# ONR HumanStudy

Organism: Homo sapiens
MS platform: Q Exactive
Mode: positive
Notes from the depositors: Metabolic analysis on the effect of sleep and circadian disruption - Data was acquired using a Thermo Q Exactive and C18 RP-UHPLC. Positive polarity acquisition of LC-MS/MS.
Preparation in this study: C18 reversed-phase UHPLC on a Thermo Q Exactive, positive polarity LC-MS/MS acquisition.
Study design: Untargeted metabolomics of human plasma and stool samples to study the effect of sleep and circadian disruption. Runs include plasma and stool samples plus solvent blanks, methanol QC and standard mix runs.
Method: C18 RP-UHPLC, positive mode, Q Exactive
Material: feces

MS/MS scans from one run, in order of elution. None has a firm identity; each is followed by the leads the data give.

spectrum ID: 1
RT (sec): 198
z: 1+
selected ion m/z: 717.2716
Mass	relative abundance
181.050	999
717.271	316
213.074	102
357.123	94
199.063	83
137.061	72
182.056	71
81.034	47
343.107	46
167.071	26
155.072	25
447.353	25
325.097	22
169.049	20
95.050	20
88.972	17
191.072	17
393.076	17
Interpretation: Ion formula probably C34H46NaO15+. This ion alone may not settle the call. Confidence 0.74.
Annotated peaks: m/z 717.271 C34H46NaO15+ (precursor); m/z 213.074 C8H14NaO5+; m/z 181.050 C9H9O4+; m/z 81.034 C5H5O+

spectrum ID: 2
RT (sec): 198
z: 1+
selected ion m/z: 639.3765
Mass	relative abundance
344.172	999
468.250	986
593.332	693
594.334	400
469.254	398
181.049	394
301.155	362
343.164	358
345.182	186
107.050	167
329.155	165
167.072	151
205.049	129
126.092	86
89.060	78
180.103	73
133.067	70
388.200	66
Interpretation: Likely formula C35H50N4O7 ([M+H]+, ion C35H51N4O7+). Likely class: Tetrapyrroles and derivatives. Confidence 0.89.
Annotated peaks: m/z 593.332 C33H45N4O6+ (C2H6O lost); m/z 468.250 C26H34N3O5+; m/z 388.200 C24H26N3O2+; m/z 344.172 C16H26NO7+; m/z 329.155 C23H21O2+; m/z 301.155 C17H21N2O3+; m/z 180.103 C10H14NO2+; m/z 126.092 C7H12NO+; m/z 107.050 C7H7O+

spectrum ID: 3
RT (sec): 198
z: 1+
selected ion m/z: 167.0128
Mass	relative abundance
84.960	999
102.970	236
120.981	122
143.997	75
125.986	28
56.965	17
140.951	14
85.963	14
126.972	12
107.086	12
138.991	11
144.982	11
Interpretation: Likely inorganic or metal-containing ion. Confidence 0.80.

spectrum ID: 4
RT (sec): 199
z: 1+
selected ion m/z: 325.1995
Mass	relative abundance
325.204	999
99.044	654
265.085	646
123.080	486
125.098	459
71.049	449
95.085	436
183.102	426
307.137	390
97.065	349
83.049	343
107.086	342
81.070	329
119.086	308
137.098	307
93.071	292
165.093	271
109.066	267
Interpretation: Likely formula C18H28O5 ([M+H]+, ion C18H29O5+). Confidence 0.73.
Annotated peaks: m/z 325.204 C18H29O5+ (precursor); m/z 183.102 C10H15O3+; m/z 123.080 C8H11O+; m/z 119.086 C9H11+; m/z 109.066 C7H9O+; m/z 107.086 C8H11+; m/z 99.044 C5H7O2+; m/z 97.065 C6H9O+; m/z 95.085 C7H11+; m/z 93.071 C7H9+; m/z 83.049 C5H7O+; m/z 81.070 C6H9+; m/z 71.049 C4H7O+

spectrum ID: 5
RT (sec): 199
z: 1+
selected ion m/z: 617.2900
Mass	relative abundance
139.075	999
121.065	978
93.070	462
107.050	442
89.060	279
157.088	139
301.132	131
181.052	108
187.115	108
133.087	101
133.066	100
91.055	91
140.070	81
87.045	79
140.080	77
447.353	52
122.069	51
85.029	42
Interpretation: Ion formula probably C33H45O11+. Confidence 0.79.
Annotated peaks: m/z 139.075 C8H11O2+; m/z 133.087 C6H13O3+; m/z 121.065 C8H9O+; m/z 107.050 C7H7O+; m/z 93.070 C7H9+; m/z 91.055 C7H7+; m/z 89.060 C4H9O2+; m/z 87.045 C4H7O2+; m/z 85.029 C4H5O2+

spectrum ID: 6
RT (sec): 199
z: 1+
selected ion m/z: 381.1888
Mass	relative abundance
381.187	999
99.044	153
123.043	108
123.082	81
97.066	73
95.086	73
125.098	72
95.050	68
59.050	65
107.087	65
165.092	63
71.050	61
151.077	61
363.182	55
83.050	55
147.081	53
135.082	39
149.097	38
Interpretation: Ion formula probably C18H30NaO7+. This ion alone may not settle the call. Confidence 0.77.
Annotated peaks: m/z 381.187 C18H30NaO7+ (precursor); m/z 165.092 C10H13O2+; m/z 149.097 C10H13O+; m/z 147.081 C10H11O+; m/z 123.043 C7H7O2+; m/z 107.087 C8H11+; m/z 99.044 C5H7O2+; m/z 97.066 C6H9O+; m/z 95.086 C7H11+; m/z 95.050 C6H7O+; m/z 83.050 C5H7O+; m/z 71.050 C4H7O+; m/z 59.050 C3H7O+

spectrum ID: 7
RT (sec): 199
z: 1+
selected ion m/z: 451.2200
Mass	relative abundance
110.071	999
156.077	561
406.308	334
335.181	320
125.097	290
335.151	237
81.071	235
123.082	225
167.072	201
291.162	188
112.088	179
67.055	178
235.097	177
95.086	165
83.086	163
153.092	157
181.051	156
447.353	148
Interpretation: Fragments with one fitting formula: 153.092 C9H13O2+, 123.082 C8H11O+, 95.086 C7H11+, 83.086 C6H11+, 81.071 C6H9+, 67.055 C5H7+. No confident formula. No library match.

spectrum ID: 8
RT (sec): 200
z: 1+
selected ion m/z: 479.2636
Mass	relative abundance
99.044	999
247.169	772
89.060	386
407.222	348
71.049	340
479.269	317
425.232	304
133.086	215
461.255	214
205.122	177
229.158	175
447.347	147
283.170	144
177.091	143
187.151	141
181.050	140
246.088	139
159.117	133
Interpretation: Likely formula C26H38O8 ([M+H]+, ion C26H39O8+). Confidence 0.81.
Annotated peaks: m/z 479.269 C26H39O8+ (precursor); m/z 461.255 C26H37O7+ (H2O lost); m/z 425.232 C26H33O5+ (3 H2O lost); m/z 407.222 C26H31O4+ (H8O4 lost); m/z 283.170 C19H23O2+; m/z 247.169 C16H23O2+; m/z 229.158 C16H21O+; m/z 205.122 C13H17O2+; m/z 181.050 C9H9O4+; m/z 177.091 C11H13O2+; m/z 159.117 C12H15+; m/z 133.086 C6H13O3+; m/z 99.044 C5H7O2+; m/z 89.060 C4H9O2+; m/z 71.049 C4H7O+

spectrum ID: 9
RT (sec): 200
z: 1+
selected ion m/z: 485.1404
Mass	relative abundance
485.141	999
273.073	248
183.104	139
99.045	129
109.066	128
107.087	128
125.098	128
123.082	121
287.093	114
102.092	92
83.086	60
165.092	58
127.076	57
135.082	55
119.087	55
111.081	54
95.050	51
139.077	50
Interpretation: Ion formula probably C23H26NaO10+. This ion alone may not settle the call. Confidence 0.86.
Annotated peaks: m/z 485.141 C23H26NaO10+ (precursor); m/z 287.093 C16H15O5+; m/z 273.073 C13H14NaO5+; m/z 135.082 C9H11O+; m/z 127.076 C7H11O2+; m/z 123.082 C8H11O+; m/z 111.081 C7H11O+; m/z 109.066 C7H9O+; m/z 107.087 C8H11+; m/z 99.045 C5H7O2+; m/z 95.050 C6H7O+; m/z 83.086 C6H11+

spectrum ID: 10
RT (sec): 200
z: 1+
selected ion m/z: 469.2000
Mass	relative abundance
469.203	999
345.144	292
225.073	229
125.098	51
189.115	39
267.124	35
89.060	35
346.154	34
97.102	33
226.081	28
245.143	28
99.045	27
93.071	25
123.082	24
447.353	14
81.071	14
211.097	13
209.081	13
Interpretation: Ion formula probably C21H34NaO10+. A better scan would help confirm this.

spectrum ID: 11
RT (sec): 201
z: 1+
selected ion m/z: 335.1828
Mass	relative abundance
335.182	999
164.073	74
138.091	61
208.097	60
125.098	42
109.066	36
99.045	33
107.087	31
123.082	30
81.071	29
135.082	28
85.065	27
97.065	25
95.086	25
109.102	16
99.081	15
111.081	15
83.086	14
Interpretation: Likely formula C17H28O5 ([M+Na]+, ion C17H28NaO5+). A better scan would help confirm this. Confidence 0.74.
Annotated peaks: m/z 335.182 C17H28NaO5+ (precursor); m/z 123.082 C8H11O+; m/z 111.081 C7H11O+; m/z 109.102 C8H13+; m/z 109.066 C7H9O+; m/z 107.087 C8H11+; m/z 99.081 C6H11O+; m/z 99.045 C5H7O2+; m/z 97.065 C6H9O+; m/z 95.086 C7H11+; m/z 85.065 C5H9O+; m/z 83.086 C6H11+; m/z 81.071 C6H9+

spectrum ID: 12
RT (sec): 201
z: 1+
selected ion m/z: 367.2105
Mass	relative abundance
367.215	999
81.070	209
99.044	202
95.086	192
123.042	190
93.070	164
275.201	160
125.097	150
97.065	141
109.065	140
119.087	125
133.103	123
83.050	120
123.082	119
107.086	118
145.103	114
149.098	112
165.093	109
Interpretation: Likely formula C20H30O6 ([M+H]+, ion C20H31O6+). A better scan would help confirm this. Confidence 0.77.
Annotated peaks: m/z 367.215 C20H31O6+ (precursor); m/z 275.201 C18H27O2+ (C2H4O4 lost); m/z 125.097 C8H13O+; m/z 123.082 C8H11O+; m/z 119.087 C9H11+; m/z 109.065 C7H9O+; m/z 107.086 C8H11+; m/z 99.044 C5H7O2+; m/z 97.065 C6H9O+; m/z 95.086 C7H11+; m/z 93.070 C7H9+; m/z 83.050 C5H7O+; m/z 81.070 C6H9+

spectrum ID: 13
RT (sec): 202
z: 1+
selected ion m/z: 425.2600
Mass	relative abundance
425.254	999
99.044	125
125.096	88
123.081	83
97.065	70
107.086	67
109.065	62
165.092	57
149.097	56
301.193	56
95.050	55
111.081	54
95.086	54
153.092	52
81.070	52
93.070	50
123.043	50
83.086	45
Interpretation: Fragments with one fitting formula: 149.097 C10H13O+, 107.086 C8H11+, 95.086 C7H11+, 93.070 C7H9+, 83.086 C6H11+, 81.070 C6H9+. No confident formula. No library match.

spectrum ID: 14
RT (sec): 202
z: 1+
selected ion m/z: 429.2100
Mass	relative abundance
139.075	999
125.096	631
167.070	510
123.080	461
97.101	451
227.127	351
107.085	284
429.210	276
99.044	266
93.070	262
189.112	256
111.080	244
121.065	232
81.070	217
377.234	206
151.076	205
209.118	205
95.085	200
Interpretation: Fragments with one fitting formula: 107.085 C8H11+, 97.101 C7H13+, 95.085 C7H11+, 93.070 C7H9+, 81.070 C6H9+. Formula candidates: C21H33O9+ (score 0.35, explains 96%). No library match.

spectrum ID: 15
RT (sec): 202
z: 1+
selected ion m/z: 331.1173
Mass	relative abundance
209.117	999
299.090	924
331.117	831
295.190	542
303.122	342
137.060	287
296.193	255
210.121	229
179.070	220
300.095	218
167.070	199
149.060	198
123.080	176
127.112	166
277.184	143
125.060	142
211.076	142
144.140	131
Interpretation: Ion formula probably C18H19O6+. A better scan would help confirm this.

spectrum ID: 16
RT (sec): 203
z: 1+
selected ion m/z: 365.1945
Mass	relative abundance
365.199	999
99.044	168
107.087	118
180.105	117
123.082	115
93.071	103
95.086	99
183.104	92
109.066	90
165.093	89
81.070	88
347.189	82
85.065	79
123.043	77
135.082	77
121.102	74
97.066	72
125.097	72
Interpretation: Ion formula probably C20H29O6+. This spectrum alone may not be enough to confirm it. Confidence 0.54.
Annotated peaks: m/z 365.199 C20H29O6+ (precursor); m/z 125.097 C8H13O+; m/z 123.082 C8H11O+; m/z 123.043 C7H7O2+; m/z 121.102 C9H13+; m/z 109.066 C7H9O+; m/z 107.087 C8H11+; m/z 99.044 C5H7O2+; m/z 97.066 C6H9O+; m/z 95.086 C7H11+; m/z 93.071 C7H9+; m/z 85.065 C5H9O+; m/z 81.070 C6H9+

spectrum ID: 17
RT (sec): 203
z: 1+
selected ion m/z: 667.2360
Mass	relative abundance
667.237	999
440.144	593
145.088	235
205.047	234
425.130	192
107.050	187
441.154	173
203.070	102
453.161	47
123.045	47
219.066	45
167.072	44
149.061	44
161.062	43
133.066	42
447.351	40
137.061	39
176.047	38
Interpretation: Tentatively COc1cc(C2OCC3C(c4cc(OC)c(OC(CO)C(O)c5ccc(OC)c(O)c5OC)c(OC)c4)OCC23)cc(OC)c1O or a related isomer (C33H40O13, [M+Na]+). Likely class: Furanoid lignans. Confidence 0.51.
Ranked candidates for C33H40O13 [M+Na]+: 21% COc1cc(C2OCC3C(c4cc(OC)c(OC(CO)C(O)c5ccc(OC)c(O)c5OC)c(OC)c4)OCC23)cc(OC)c1O; 13% COc1cc(C(O)C(CO)Oc2c(OC)cc(C3OCC4C(c5cc(OC)c(O)c(OC)c5)OCC34)cc2OC)cc(OC)c1O; 66% none of these
Annotated peaks: m/z 667.237 C33H40NaO13+ (precursor); m/z 425.130 C16H25O13+; m/z 219.066 C12H11O4+; m/z 205.047 C9H10NaO4+; m/z 203.070 C12H11O3+; m/z 149.061 C9H9O2+; m/z 133.066 C9H9O+; m/z 123.045 C7H7O2+; m/z 107.050 C7H7O+

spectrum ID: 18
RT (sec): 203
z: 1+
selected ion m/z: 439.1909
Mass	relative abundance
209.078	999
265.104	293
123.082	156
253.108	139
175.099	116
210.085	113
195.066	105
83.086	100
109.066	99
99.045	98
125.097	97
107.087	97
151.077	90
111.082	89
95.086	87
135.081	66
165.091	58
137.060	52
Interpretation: Fragments with one fitting formula: 125.097 C8H13O+, 111.082 C7H11O+, 109.066 C7H9O+, 107.087 C8H11+, 99.045 C5H7O2+, 95.086 C7H11+, 83.086 C6H11+. No confident formula. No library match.

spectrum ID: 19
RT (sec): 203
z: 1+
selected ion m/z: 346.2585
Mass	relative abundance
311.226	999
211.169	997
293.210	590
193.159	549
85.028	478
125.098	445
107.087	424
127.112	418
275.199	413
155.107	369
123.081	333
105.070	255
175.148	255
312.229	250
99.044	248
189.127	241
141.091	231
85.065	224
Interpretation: Likely formula C18H32O5 ([M+NH4]+, ion C18H36NO5+). Confidence 0.90.
Annotated peaks: m/z 293.210 C18H29O3+ (2 H2O + NH3 lost); m/z 275.199 C18H27O2+ (H9NO3 lost); m/z 211.169 C13H23O2+; m/z 189.127 C13H17O+; m/z 175.148 C13H19+; m/z 155.107 C9H15O2+; m/z 141.091 C8H13O2+; m/z 127.112 C8H15O+; m/z 123.081 C8H11O+; m/z 107.087 C8H11+; m/z 105.070 C8H9+; m/z 99.044 C5H7O2+; m/z 85.065 C5H9O+; m/z 85.028 C4H5O2+

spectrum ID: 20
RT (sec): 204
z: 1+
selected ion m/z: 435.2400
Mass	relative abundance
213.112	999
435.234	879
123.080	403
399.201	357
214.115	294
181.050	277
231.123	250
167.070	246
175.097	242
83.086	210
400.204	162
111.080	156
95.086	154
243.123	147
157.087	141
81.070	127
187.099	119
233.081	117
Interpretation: Fragments with one fitting formula: 95.086 C7H11+, 83.086 C6H11+, 81.070 C6H9+. No confident formula. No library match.

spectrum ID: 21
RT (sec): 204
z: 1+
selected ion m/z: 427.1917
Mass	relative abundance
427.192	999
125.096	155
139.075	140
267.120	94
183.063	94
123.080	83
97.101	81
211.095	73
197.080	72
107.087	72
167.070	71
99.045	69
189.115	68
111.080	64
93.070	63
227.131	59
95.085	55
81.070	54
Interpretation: Fragments with one fitting formula: 107.087 C8H11+, 99.045 C5H7O2+, 97.101 C7H13+, 95.085 C7H11+, 93.070 C7H9+, 81.070 C6H9+. No confident formula. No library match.

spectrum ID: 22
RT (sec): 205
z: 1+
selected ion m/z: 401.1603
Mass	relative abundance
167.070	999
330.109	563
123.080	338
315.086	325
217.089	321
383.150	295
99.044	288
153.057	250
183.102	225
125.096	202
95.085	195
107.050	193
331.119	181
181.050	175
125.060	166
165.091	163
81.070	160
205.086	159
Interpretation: Losses from the precursor: H2O to 383.150. Fragments with one fitting formula: 107.050 C7H7O+, 95.085 C7H11+, 81.070 C6H9+. Formula candidates: C23H21N4O3+ (score 0.35, explains 100%). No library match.

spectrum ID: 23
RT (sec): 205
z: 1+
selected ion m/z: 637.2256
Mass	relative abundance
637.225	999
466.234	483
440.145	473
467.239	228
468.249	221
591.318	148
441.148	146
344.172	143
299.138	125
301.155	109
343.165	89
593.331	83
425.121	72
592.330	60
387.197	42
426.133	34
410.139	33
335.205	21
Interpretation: Tentatively buddlenol C, COc1cc(C(O)C(CO)Oc2c(OC)cc(C3OCC4C(c5cc(OC)c(O)c(OC)c5)OCC34)cc2OC)ccc1O or a related isomer (C32H38O12, [M+Na]+). Confidence 0.50.
Ranked candidates for C32H38O12 [M+Na]+: 17% buddlenol C, COc1cc(C(O)C(CO)Oc2c(OC)cc(C3OCC4C(c5cc(OC)c(O)c(OC)c5)OCC34)cc2OC)ccc1O; 6% COc1ccc(C(O)C(CO)Oc2c(OC)cc(C3OCC4C(c5cc(OC)c(O)c(OC)c5)OCC34)cc2OC)cc1O; 77% none of these
Annotated peaks: m/z 637.225 C32H38NaO12+ (precursor); m/z 343.165 C22H24NaO2+; m/z 335.205 C16H31O7+; m/z 301.155 C20H22NaO+; m/z 299.138 C20H20NaO+

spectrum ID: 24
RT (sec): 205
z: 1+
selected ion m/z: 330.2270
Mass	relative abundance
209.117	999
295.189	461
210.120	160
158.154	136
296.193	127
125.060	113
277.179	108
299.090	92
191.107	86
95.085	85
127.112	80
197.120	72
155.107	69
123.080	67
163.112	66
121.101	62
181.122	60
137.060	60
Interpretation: Likely formula C17H28O5 ([M+NH4]+, ion C17H32NO5+). Some main peaks are unassigned, so the spectrum may be mixed.

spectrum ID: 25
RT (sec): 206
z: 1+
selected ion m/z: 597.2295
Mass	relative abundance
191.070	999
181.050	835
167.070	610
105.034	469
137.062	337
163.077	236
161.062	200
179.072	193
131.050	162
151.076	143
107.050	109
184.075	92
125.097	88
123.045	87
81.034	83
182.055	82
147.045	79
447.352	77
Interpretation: Likely formula C32H36O11 ([M+H]+, ion C32H37O11+). Confidence 0.73.
Annotated peaks: m/z 191.070 C11H11O3+; m/z 181.050 C9H9O4+; m/z 167.070 C9H11O3+; m/z 151.076 C9H11O2+; m/z 147.045 C9H7O2+; m/z 131.050 C9H7O+; m/z 125.097 C8H13O+; m/z 123.045 C7H7O2+; m/z 107.050 C7H7O+; m/z 105.034 C7H5O+; m/z 81.034 C5H5O+
